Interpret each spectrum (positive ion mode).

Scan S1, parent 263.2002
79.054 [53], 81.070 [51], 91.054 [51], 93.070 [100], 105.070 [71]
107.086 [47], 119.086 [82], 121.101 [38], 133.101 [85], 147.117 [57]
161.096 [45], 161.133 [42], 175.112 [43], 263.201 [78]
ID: A weak lead: FA 17:3;O, C17H28O3, [M+H-H2O]+. (p = 0.69). RT = 5.8 min.
Peak formulas, by exact mass: 79.054: C6H7+ (loss of C11H20O2); 81.070: C6H9+ (loss of C11H18O2); 91.054: C7H7+ (loss of C10H20O2); 93.070: C7H9+ (loss of C10H18O2); 105.070: C8H9+ (loss of C9H18O2); 107.086: C8H11+ (loss of C9H16O2); 119.086: C9H11+ (loss of C8H16O2); 121.101: C9H13+ (loss of C8H14O2); 133.101: C10H13+ (loss of C7H14O2); 147.117: C11H15+ (loss of C6H12O2); 161.096: C11H13O+ (loss of C6H14O); 161.133: C12H17+ (loss of C5H10O2); 175.112: C12H15O+ (loss of C5H12O); 263.201: precursor

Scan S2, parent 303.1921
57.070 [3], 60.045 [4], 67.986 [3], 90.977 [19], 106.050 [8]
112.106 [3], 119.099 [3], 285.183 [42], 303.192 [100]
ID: Best ion formula, uncertain: C17H28NaO3+. A better scan would help confirm this. (p = 0.70). RT = 5.8 min.
Peak formulas, by exact mass: 57.070: C4H9+; 285.183: C17H26NaO2+ (loss of H2O); 303.192: precursor

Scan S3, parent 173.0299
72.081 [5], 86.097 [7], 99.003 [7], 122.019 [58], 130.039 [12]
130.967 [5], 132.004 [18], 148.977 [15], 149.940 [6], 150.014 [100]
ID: Unknown. RT = 5.8 min
